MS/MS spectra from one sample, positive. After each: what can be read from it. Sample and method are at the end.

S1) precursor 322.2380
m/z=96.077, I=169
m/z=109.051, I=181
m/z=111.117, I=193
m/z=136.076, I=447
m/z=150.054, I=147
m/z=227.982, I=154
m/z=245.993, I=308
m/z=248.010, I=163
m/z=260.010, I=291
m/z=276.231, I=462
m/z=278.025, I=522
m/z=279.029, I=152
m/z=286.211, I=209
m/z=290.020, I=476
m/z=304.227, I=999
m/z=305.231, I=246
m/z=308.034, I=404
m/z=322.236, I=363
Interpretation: The ion is C19H32NO3+. Some main peaks are unassigned, so the spectrum may be mixed. Retention time: 7.8 min.

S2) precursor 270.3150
m/z=79.978, I=33
m/z=98.975, I=38
m/z=99.008, I=38
m/z=111.079, I=31
m/z=135.065, I=34
m/z=135.081, I=36
m/z=148.092, I=35
m/z=156.103, I=40
m/z=156.174, I=100 C10H22N+ (C8H18 lost)
m/z=158.189, I=381 C10H24N+ (C8H16 lost)
m/z=159.191, I=116
m/z=185.095, I=40
m/z=186.221, I=113 C12H28N+ (C6H12 lost)
m/z=187.228, I=37
m/z=193.124, I=35
m/z=224.193, I=35
m/z=229.111, I=38
m/z=270.316, I=999 C18H40N+ precursor
Interpretation: Tentative composition C18H40N+. Likely class: Organonitrogen compounds. Retention time: 6.1 min.

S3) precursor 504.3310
m/z=148.078, I=98
m/z=158.081, I=112 C7H12NO3+
m/z=172.098, I=126 C8H14NO3+
m/z=179.075, I=107
m/z=182.136, I=109
m/z=184.892, I=172
m/z=190.128, I=104
m/z=197.084, I=223
m/z=208.132, I=174
m/z=213.102, I=106
m/z=236.129, I=254 C13H18NO3+
m/z=249.114, I=150 C14H17O4+
m/z=332.183, I=193 C17H27NNaO4+ (C10H20O2 lost)
m/z=392.204, I=216 C19H31NNaO6+ (C8H16 lost)
m/z=437.239, I=162
m/z=437.322, I=107
m/z=500.710, I=97
m/z=504.331, I=999
Interpretation: C27H47NNaO6+; most likely C27H47NO6 as [M+Na]+. No structure assigned. A better scan would help confirm this. Retention time: 8.4 min.

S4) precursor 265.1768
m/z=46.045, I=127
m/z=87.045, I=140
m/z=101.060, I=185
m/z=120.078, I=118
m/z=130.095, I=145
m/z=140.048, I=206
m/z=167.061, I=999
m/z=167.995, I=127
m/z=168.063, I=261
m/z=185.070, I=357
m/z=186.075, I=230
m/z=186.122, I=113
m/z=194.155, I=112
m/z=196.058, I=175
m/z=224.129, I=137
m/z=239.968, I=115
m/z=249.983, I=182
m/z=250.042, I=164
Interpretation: By mass alone: 87.045 C4H7O2+. Retention time: 6.1 min.

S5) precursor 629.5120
m/z=85.100, I=98 C6H13+
m/z=114.055, I=276 C5H8NO2+
m/z=131.082, I=999 C5H11N2O2+
m/z=132.086, I=133
m/z=135.117, I=163 C10H15+
m/z=175.072, I=121 C6H11N2O4+
m/z=205.194, I=103
m/z=247.097, I=119 C14H15O4+
m/z=280.264, I=84 C18H34NO+
m/z=312.266, I=105
m/z=335.269, I=148 C20H35N2O2+
m/z=337.259, I=111 C17H37O6+
m/z=350.156, I=86
m/z=353.280, I=795 C20H37N2O3+
m/z=354.284, I=185
m/z=371.292, I=384 C20H39N2O4+
m/z=627.314, I=82
m/z=629.509, I=163 C35H69N2O7+ precursor
Interpretation: C35H69N2O7+; most likely C35H68N2O7 as [M+H]+. No structure assigned. A better scan would help confirm this. Retention time: 8.4 min.

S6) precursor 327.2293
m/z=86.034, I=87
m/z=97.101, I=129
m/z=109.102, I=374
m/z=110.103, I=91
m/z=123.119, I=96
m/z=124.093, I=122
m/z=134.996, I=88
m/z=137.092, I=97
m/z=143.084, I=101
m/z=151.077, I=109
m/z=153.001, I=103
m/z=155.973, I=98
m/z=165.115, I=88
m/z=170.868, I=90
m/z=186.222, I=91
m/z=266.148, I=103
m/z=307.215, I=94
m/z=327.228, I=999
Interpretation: By mass alone: 123.119 C9H15+, 97.101 C7H13+. Retention time: 7.6 min.

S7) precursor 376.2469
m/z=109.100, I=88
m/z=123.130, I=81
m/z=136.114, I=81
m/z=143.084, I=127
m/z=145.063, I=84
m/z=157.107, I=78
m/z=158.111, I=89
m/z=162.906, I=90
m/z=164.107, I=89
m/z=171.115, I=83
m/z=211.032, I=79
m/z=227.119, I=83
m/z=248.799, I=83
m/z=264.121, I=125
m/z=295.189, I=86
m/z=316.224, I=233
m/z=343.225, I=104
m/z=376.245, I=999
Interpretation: Tentative composition C22H34NO4+. A better scan would help confirm this. Retention time: 7.7 min.

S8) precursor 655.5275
m/z=114.056, I=321 C5H8NO2+
m/z=114.087, I=110
m/z=131.082, I=999 C5H11N2O2+
m/z=133.098, I=172 C5H13N2O2+
m/z=184.887, I=118
m/z=189.208, I=89
m/z=190.106, I=91 C8H16NO4+
m/z=243.089, I=86
m/z=260.169, I=141
m/z=327.233, I=157 C22H31O2+
m/z=379.295, I=668 C22H39N2O3+
m/z=380.299, I=266
m/z=397.308, I=257 C22H41N2O4+
m/z=398.308, I=93
m/z=398.344, I=94
m/z=419.707, I=87
m/z=637.527, I=91
m/z=655.526, I=403 C37H71N2O7+ precursor
Interpretation: C37H71N2O7+; most likely C37H70N2O7 as [M+H]+. No structure assigned. A better scan would help confirm this. Retention time: 8.5 min.

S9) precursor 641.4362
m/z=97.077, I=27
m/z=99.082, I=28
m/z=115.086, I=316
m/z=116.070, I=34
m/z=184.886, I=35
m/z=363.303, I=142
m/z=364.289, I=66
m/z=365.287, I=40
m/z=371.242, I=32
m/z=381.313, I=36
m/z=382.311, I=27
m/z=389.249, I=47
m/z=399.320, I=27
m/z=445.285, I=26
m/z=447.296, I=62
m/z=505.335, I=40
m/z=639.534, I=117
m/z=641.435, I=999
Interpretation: By mass alone: 116.070 C5H10NO2+, 115.086 C5H11N2O+, 97.077 C5H9N2+. Retention time: 8.6 min.

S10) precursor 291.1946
m/z=83.085, I=46 C6H11+
m/z=95.108, I=47
m/z=103.052, I=46
m/z=130.085, I=46
m/z=164.034, I=46
m/z=166.870, I=56
m/z=203.103, I=62
m/z=217.160, I=76 C15H21O+ (C3H6O2 lost)
m/z=220.176, I=47
m/z=233.155, I=275 C15H21O2+ (C3H6O lost)
m/z=234.158, I=128
m/z=235.067, I=47
m/z=241.115, I=55
m/z=247.200, I=52
m/z=249.184, I=999 C16H25O2+ (C2H2O lost)
m/z=250.187, I=262
m/z=251.191, I=61
m/z=259.100, I=50
Interpretation: Tentative composition C18H27O3+. Retention time: 6.5 min.

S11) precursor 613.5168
m/z=114.057, I=100 C5H8NO2+
m/z=115.086, I=999 C5H11N2O+
m/z=116.071, I=240 C5H10NO2+
m/z=135.121, I=106
m/z=228.085, I=88 C10H14NO5+
m/z=283.268, I=146
m/z=311.289, I=75
m/z=319.274, I=112 C20H35N2O+
m/z=337.286, I=289
m/z=338.278, I=292
m/z=339.279, I=106
m/z=355.297, I=360 C20H39N2O3+
m/z=356.301, I=140
m/z=371.234, I=78
m/z=373.304, I=97 C20H41N2O4+
m/z=475.326, I=97
m/z=611.394, I=99
m/z=613.516, I=346 C35H69N2O6+ precursor
Interpretation: C35H69N2O6+; most likely C35H68N2O6 as [M+H]+. No structure assigned. Likely class: Carboxylic acids and derivatives. A better scan would help confirm this. Retention time: 8.5 min.
Candidates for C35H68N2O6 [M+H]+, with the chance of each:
- CC(C)CCCCCCCCCC(O)CC(=O)OC(CCCCCCCCCC(C)C)CC(=O)NC(CCCN)C(=O)O (in silico) 0.11
- none of these 0.89

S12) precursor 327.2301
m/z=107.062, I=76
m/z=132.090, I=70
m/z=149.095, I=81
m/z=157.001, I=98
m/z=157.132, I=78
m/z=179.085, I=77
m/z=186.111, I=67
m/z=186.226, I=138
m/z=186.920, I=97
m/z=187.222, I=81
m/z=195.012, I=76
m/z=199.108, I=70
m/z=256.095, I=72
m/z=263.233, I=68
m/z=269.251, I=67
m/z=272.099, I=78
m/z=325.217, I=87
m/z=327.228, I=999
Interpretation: The ion is C20H32NaO2+. Another ion of the same compound would help confirm this. Retention time: 7.4 min.

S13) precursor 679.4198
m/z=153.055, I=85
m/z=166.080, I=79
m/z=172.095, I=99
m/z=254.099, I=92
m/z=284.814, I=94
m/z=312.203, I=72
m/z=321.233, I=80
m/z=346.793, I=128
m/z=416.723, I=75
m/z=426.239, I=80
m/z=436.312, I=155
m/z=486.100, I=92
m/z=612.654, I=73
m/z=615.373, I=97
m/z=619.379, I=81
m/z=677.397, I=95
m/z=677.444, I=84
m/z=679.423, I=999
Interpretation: Tentative composition C39H60NaO8+. Another ion of the same compound would help confirm this. Retention time: 8.4 min.

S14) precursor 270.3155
m/z=81.071, I=23
m/z=100.071, I=19
m/z=109.975, I=25
m/z=113.963, I=19
m/z=115.967, I=19
m/z=131.021, I=21
m/z=136.932, I=43
m/z=140.012, I=23
m/z=142.025, I=24
m/z=147.120, I=21
m/z=151.109, I=19
m/z=156.176, I=52 C10H22N+ (C8H18 lost)
m/z=158.114, I=19
m/z=158.190, I=579 C10H24N+ (C8H16 lost)
m/z=159.192, I=73
m/z=168.035, I=24
m/z=262.097, I=22
m/z=270.316, I=999 C18H40N+ precursor
Interpretation: Tentative composition C18H40N+. Likely class: Organonitrogen compounds. Retention time: 6.2 min.

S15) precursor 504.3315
m/z=107.056, I=115
m/z=119.087, I=102 C9H11+
m/z=163.111, I=128
m/z=181.124, I=144 C11H17O2+
m/z=184.891, I=135
m/z=190.120, I=189 C10H17NNaO+
m/z=197.080, I=340
m/z=236.130, I=269 C13H18NO3+
m/z=254.145, I=206
m/z=256.140, I=102
m/z=276.115, I=154
m/z=332.180, I=210 C17H27NNaO4+ (C10H20O2 lost)
m/z=390.190, I=189 C19H29NNaO6+ (C8H18 lost)
m/z=392.205, I=227 C19H31NNaO6+ (C8H16 lost)
m/z=393.213, I=124
m/z=444.316, I=235 C27H42NO4+ (H5NaO2 lost)
m/z=502.316, I=200
m/z=504.333, I=999 C27H47NNaO6+ precursor
Interpretation: C27H47NNaO6+; most likely C27H47NO6 as [M+Na]+. No structure assigned. A better scan would help confirm this. Retention time: 8.5 min.

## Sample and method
Source given for the study: environmental samples
Mass spectrometer: maXis
Preparation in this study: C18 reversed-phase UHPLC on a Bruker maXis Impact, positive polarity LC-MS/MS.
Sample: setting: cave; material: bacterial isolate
Dataset: Cave Bacteria Metabolic Profiling
